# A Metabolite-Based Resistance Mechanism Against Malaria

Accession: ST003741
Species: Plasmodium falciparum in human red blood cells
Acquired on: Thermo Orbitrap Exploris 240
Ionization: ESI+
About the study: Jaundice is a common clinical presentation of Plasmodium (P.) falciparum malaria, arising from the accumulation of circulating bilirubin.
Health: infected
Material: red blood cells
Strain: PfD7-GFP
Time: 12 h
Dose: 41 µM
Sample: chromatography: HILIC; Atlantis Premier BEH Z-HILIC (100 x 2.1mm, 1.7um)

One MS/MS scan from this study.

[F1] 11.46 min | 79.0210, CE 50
over 30%:
79.0212 [C2H7OS+ (precursor)]
5 to 30%:
42.0215; 55.8545; 57.8377; 61.0107 [C2H5S+ (loss of H2O)]; 63.8399; 63.9978
Annotation: Ion C2H7OS+, likely [M+H]+ of C2H6OS; structure open. Confidence 0.74.
Candidates for C2H6OS [M+H]+, with the chance of each: Dimethyl sulfoxide, C[S+](C)[O-] 7%; 2-Mercaptoethanol, OCCS 3%; not listed 90%
